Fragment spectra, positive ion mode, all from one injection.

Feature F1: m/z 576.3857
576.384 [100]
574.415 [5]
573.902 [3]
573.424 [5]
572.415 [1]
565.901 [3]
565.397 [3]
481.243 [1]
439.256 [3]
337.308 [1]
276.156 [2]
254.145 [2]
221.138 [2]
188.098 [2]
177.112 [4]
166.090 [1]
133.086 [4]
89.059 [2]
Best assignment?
Fragments with one fitting formula: 133.086 C6H13O3+, 89.059 C4H9O2+. Possible markers: 133.086 (polyethylene glycol unit), 89.059 (polyethylene glycol unit). RT 483 s.

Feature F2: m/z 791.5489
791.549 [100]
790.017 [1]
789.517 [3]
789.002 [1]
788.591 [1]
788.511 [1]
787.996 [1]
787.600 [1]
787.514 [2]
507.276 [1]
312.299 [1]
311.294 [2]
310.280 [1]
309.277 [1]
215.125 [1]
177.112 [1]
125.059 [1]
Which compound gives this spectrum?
Ion formula probably C40H80NaO13+. Another ion of the same compound would help confirm this. RT 470 s.

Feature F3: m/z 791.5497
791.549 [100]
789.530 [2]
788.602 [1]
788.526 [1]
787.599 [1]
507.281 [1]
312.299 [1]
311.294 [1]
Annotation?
Ion formula probably C41H80N2O10P+. A better scan would help confirm this. RT 471 s.

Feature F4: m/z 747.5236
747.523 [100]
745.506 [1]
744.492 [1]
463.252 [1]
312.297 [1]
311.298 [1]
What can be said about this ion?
Ion formula probably C38H76NaO12+. A better scan would help confirm this. RT 472 s.

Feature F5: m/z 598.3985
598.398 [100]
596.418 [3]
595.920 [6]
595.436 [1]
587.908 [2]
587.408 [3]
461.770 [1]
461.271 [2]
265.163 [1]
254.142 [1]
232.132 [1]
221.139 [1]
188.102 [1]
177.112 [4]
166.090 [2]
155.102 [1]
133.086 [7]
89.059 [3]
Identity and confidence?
Fragments with one fitting formula: 133.086 C6H13O3+, 89.059 C4H9O2+. Possible markers: 133.086 (polyethylene glycol unit), 89.059 (polyethylene glycol unit). RT 481 s.

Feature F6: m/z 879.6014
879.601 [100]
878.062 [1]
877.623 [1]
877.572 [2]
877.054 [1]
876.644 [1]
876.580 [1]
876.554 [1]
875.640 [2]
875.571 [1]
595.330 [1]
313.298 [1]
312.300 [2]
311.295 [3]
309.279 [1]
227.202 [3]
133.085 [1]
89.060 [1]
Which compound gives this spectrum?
Ion formula probably C44H88NaO15+. Another ion of the same compound would help confirm this. RT 471 s.

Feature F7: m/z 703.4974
703.497 [100] precursor
701.483 [1]
700.555 [1]
419.225 [1] C18H36NaO9+
312.302 [1]
Annotation?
[M+Na]+ of C36H72O11; probably CCCCCCCCCCCCCCCCCC(=O)OCCOCCOCCOCCOCCOCCOCCOCCOCCO or a near isomer. Confidence 0.70. RT 475 s.
Chance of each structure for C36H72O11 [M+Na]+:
- CCCCCCCCCCCCCCCCCC(=O)OCCOCCOCCOCCOCCOCCOCCOCCOCCO: 70%
- none of these: 30%

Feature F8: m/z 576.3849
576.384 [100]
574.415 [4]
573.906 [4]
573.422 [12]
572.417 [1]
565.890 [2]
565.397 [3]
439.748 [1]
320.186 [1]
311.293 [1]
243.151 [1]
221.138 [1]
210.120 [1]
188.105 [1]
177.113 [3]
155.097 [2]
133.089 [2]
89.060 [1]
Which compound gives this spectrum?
Fragments with one fitting formula: 89.060 C4H9O2+. RT 482 s.

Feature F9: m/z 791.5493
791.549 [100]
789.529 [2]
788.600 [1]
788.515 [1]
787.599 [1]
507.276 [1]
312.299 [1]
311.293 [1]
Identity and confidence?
Composition C40H80NaO13+; not identified further. Another ion of the same compound would help confirm this. RT 471 s.

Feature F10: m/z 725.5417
725.538 [12] precursor
723.472 [5]
722.489 [4]
443.374 [3]
312.299 [22]
311.295 [100] C20H39O2+
221.137 [2]
177.112 [3]
133.085 [6]
89.061 [7]
Identity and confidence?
Ion formula probably C38H77O12+. Another ion of the same compound would help confirm this. Confidence 0.76. RT 473 s.

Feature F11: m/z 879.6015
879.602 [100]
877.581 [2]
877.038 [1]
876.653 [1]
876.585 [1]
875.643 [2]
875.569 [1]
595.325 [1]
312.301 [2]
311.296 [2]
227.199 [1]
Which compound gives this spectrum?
Ion formula probably C44H88NaO15+. Another ion of the same compound would help confirm this. RT 469 s.

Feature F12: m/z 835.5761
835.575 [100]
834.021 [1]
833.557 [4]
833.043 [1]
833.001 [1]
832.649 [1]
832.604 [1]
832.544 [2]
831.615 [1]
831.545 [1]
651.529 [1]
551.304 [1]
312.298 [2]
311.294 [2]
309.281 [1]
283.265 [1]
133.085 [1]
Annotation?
Composition C42H84NaO14+; not identified further. Another ion of the same compound would help confirm this. RT 469 s.

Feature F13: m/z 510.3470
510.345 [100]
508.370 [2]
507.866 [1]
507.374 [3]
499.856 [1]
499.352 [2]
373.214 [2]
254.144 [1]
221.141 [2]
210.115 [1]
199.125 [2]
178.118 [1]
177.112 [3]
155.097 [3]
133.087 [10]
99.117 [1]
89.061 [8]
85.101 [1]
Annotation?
Ion formula probably C25H54NO5P2+. A better scan would help confirm this. RT 485 s.

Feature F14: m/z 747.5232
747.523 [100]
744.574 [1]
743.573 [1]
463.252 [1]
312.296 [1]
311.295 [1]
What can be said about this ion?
[M+Na]+ of C38H76O12; a weak lead is CCCCCCCCCCCCCCCCCC(=O)OCCOCCOCCOCCOCCOCCOCCOCCOCCOCCO or something close to it. RT 472 s.

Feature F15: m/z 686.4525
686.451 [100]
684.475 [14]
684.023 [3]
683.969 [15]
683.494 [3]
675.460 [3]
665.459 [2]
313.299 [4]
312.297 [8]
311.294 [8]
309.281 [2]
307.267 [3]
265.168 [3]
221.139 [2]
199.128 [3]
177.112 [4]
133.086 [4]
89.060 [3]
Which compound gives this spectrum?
Fragments with one fitting formula: 133.086 C6H13O3+, 89.060 C4H9O2+. Possible markers: 133.086 (polyethylene glycol unit), 89.060 (polyethylene glycol unit). RT 476 s.

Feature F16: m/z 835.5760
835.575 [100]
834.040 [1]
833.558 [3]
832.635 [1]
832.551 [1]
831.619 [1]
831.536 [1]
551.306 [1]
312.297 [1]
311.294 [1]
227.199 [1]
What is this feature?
Ion formula probably C42H84NaO14+. Another ion of the same compound would help confirm this. RT 470 s.

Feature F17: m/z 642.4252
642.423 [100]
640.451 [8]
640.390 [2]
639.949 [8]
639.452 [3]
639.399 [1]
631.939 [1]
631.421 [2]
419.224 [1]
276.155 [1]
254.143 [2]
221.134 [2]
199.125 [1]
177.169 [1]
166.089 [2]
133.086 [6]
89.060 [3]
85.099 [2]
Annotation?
Fragments with one fitting formula: 133.086 C6H13O3+, 89.060 C4H9O2+. Possible markers: 133.086 (polyethylene glycol unit), 89.060 (polyethylene glycol unit). RT 481 s.

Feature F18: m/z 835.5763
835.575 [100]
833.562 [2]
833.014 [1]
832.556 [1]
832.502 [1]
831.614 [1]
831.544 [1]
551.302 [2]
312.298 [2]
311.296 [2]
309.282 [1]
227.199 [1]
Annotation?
Ion formula probably C42H84NaO14+. Another ion of the same compound would help confirm this. RT 472 s.

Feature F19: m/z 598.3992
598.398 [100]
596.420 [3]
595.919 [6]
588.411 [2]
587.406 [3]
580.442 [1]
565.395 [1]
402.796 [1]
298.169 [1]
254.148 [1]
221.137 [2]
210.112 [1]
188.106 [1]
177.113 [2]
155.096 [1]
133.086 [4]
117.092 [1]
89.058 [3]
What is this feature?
Fragments with one fitting formula: 133.086 C6H13O3+. Possible markers: 133.086 (polyethylene glycol unit). RT 482 s.

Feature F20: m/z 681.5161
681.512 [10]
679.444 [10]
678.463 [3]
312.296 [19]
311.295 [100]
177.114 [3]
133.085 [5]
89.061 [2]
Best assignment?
Ion formula probably C36H73O11+. A better scan would help confirm this. RT 473 s.

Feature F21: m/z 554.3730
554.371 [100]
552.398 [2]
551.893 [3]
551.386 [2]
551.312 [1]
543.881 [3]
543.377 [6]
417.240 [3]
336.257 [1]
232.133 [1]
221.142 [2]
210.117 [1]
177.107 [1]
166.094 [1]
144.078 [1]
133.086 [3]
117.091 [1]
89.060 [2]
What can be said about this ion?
Fragments with one fitting formula: 133.086 C6H13O3+, 117.091 C6H13O2+. Possible markers: 133.086 (polyethylene glycol unit). RT 483 s.

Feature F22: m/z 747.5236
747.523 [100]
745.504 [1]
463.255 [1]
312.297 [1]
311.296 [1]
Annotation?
Ion formula probably C38H76NaO12+. A better scan would help confirm this. RT 473 s.

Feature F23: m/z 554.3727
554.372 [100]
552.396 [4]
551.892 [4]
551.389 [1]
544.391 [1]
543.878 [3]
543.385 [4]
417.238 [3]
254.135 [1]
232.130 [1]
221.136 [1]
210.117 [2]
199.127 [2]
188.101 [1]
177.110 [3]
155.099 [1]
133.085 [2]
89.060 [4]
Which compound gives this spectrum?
Fragments with one fitting formula: 89.060 C4H9O2+. Possible markers: 89.060 (polyethylene glycol unit). RT 484 s.

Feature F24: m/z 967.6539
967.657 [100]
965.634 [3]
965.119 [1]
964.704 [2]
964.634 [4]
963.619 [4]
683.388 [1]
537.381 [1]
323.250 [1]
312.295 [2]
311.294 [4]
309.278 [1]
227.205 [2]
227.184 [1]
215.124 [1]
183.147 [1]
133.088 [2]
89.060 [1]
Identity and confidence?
Ion formula probably C48H96NaO17+. Another ion of the same compound would help confirm this. RT 467 s.

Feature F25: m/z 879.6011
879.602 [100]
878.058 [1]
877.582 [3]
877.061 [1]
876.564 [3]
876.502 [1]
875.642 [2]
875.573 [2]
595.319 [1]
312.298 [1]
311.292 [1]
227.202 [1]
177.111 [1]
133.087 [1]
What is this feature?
Ion formula probably C44H88NaO15+. Another ion of the same compound would help confirm this. RT 468 s.
